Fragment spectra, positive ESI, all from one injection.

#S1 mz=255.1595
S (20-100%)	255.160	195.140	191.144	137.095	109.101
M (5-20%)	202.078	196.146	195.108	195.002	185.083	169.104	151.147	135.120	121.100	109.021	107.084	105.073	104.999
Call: Tentative composition C14H23O4+. Eluted at 5.7 min.

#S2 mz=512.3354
S (20-100%)	512.334 [C24H51NO8P+ precursor]	184.074 [C5H15NO4P+]	104.107 [C5H14NO+]
M (5-20%)	494.324 [C24H49NO7P+ (loss of H2O)]	185.077	167.085	124.999 [C2H6O4P+]
W (0-5%)	168.091	86.097 [C5H12N+]
Call: Tentatively the lipid LPC 16:0;O (C24H50NO8P, [M+H]+). Eluted at 5.9 min.

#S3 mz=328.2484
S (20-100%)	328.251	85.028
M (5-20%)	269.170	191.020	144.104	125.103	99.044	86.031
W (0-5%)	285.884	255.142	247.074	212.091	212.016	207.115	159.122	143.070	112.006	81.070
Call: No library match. Formula: undetermined. Fragments with one fitting formula: 143.070 C7H11O3+, 99.044 C5H7O2+, 81.070 C6H9+. Eluted at 5.5 min.

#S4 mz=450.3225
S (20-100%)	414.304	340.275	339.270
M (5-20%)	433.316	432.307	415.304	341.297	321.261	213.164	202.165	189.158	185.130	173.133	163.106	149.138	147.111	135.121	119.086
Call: Composition C26H44NO5+; not identified further. Eluted at 5.5 min.

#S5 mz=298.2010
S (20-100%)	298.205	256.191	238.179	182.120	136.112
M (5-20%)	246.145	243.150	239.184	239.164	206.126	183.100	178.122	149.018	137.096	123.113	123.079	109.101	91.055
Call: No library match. Formula: undetermined. Losses from the precursor: C2H2O to 256.191, C2H4O2 to 238.179. Fragments with one fitting formula: 137.096 C9H13O+, 136.112 C9H14N+, 109.101 C8H13+. Eluted at 5.8 min.

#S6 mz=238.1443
S (20-100%)	238.145 [C13H20NO3+ precursor]	178.123 [C11H16NO+ (loss of C2H4O2)]
M (5-20%)	179.126	148.076 [C9H10NO+ (loss of C4H10O2)]	136.112 [C9H14N+]
W (0-5%)	109.065 [C7H9O+]
Call: Likely formula C13H19NO3 ([M+H]+, ion C13H20NO3+). Eluted at 5.6 min.

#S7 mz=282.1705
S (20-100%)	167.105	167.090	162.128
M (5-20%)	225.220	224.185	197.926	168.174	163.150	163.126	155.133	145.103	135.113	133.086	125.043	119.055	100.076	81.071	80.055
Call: Tentative composition C15H24NO4+. Much of the strong signal is not assigned to this ion. Eluted at 5.9 min.

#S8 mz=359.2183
S (20-100%)	282.171 [C15H24NO4+ (loss of C2H7NO2)]	167.084	162.128 [C11H16N+]
M (5-20%)	359.216 [C17H31N2O6+ precursor]	283.173	240.162	222.150	180.138 [C11H18NO+]	165.072	146.097 [C10H12N+]	135.116 [C10H15+]	120.082 [C8H10N+]
W (0-5%)	300.182	168.093	147.102 [C7H15O3+]	133.094	106.069	92.049 [C6H6N+]
Call: Tentative composition C17H31N2O6+. This scan alone may not settle the call. Eluted at 5.8 min.

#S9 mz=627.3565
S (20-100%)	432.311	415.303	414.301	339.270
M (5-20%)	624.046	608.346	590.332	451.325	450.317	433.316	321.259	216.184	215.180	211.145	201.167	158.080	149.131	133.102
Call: Likely formula C32H51NO11 ([M+H]+, ion C32H52NO11+). What was isolated is the M+1 isotope of that ion. Eluted at 5.6 min.

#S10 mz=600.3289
S (20-100%)	564.313	184.073 [C5H15NO4P+]	104.107 [C5H14NO+]
M (5-20%)	600.325 [C30H51NO9P+ precursor]	584.342	583.333	582.301	577.616	566.287 [C29H45NO8P+ (loss of CH6O)]	565.322	565.297	558.983	548.313	486.267	299.138	185.083 [C12H11NO+•]	184.004	111.079
Call: Tentatively the lipid PC 22:5;O (C30H50NO9P, [M+H]+). This scan alone may not settle the call. Eluted at 5.5 min.

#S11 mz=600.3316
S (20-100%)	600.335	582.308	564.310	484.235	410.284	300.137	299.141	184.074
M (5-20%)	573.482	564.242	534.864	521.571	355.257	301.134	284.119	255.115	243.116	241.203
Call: Tentative composition C30H51NO9P+. This scan alone may not settle the call. Eluted at 5.5 min.

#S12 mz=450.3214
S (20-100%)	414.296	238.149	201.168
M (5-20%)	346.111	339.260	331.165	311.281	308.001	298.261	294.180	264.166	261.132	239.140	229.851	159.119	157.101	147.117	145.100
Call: Tentative composition C26H44NO5+. Eluted at 5.6 min.

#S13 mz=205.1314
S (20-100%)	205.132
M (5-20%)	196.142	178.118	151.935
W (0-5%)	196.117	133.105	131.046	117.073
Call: Composition C10H18N2NaO+; not identified further. This ion alone may not settle the call. Eluted at 5.6 min.

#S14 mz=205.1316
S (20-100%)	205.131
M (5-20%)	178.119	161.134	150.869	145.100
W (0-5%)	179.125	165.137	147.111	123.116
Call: Composition C10H18N2NaO+; not identified further. This ion alone may not settle the call. Eluted at 5.5 min.

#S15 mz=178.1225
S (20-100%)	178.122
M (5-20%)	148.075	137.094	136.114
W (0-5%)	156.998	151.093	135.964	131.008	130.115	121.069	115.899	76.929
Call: Tentative composition C11H16NO+. This scan alone may not settle the call. Eluted at 5.6 min.

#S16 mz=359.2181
S (20-100%)	282.170 [C15H24NO4+ (loss of C2H7NO2)]	162.128 [C11H16N+]
M (5-20%)	300.177	283.174	222.149 [C13H20NO2+]	163.132	135.116 [C10H15+]	133.088	119.084	106.069	79.051
W (0-5%)	264.097	223.141	161.097	147.105
Call: Tentative composition C17H31N2O6+. This scan alone may not settle the call. Eluted at 5.8 min.

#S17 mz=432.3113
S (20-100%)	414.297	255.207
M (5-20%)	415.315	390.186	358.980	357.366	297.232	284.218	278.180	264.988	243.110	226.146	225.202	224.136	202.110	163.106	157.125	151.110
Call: Tentative composition C26H42NO4+. Much of the strong signal is not assigned to this ion. Eluted at 5.5 min.

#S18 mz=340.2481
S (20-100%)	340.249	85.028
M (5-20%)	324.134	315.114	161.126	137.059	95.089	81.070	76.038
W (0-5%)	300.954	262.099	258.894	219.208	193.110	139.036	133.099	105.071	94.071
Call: Tentative composition C19H34NO4+. Eluted at 5.8 min.

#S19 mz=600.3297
S (20-100%)	564.311	184.073 [C5H15NO4P+]	104.107 [C5H14NO+]
M (5-20%)	584.328	582.306	566.309	549.300	545.005	499.016	427.251	425.762	425.312	383.154	305.166	258.108	181.156	128.066	125.004
Call: Likely formula C30H50NO9P ([M+H]+, ion C30H51NO9P+). Eluted at 5.5 min.

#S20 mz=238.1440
S (20-100%)	238.145 [C13H20NO3+ precursor]	178.123 [C11H16NO+ (loss of C2H4O2)]
M (5-20%)	179.126
W (0-5%)	148.076 [C9H10NO+ (loss of C4H10O2)]	136.112 [C9H14N+]
Call: Likely formula C13H19NO3 ([M+H]+, ion C13H20NO3+). Eluted at 5.6 min.

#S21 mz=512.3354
S (20-100%)	512.335 [C24H51NO8P+ precursor]	184.074 [C5H15NO4P+]	104.107 [C5H14NO+]
M (5-20%)	124.999 [C2H6O4P+]
W (0-5%)	494.326 [C24H49NO7P+ (loss of H2O)]	167.084	86.096 [C5H12N+]
Call: Tentatively the lipid LPC 16:0;O (C24H50NO8P, [M+H]+). Eluted at 5.9 min.

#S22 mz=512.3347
S (20-100%)	512.337 [C24H51NO8P+ precursor]	184.073 [C5H15NO4P+]
M (5-20%)	185.076	125.000 [C2H6O4P+]
Call: Likely formula C24H50NO8P ([M+H]+, ion C24H51NO8P+). This scan alone may not settle the call. Eluted at 5.7 min.

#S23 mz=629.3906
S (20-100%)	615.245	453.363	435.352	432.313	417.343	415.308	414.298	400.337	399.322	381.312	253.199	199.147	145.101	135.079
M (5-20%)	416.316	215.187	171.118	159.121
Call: Composition C33H57O11+; not identified further. This scan alone may not settle the call. Eluted at 5.5 min.

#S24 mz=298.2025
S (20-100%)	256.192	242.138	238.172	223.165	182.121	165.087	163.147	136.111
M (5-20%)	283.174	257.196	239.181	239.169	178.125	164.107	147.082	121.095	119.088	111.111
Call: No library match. Formula: undetermined. Losses from the precursor: C2H2O to 256.192. Fragments with one fitting formula: 164.107 C10H14NO+. Eluted at 5.8 min.

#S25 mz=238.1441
S (20-100%)	238.145 [C13H20NO3+ precursor]	178.123 [C11H16NO+ (loss of C2H4O2)]
M (5-20%)	179.126	136.113 [C9H14N+]
W (0-5%)	150.127 [C10H16N+ (loss of C3H4O3)]	148.076 [C9H10NO+ (loss of C4H10O2)]
Call: Likely formula C13H19NO3 ([M+H]+, ion C13H20NO3+). Eluted at 5.5 min.

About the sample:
Sample origin: Homo sapiens
MS platform: maXis 4G
Study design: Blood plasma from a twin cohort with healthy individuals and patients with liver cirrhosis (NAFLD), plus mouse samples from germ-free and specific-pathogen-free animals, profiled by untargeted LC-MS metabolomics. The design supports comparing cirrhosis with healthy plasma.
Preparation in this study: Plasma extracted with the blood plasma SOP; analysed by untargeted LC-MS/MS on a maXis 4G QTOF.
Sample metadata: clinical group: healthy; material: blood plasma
Dataset: Nobel twin study blood plasma
Keywords: blood, serum, twins, NAFLD, Cirrhosis
Accession: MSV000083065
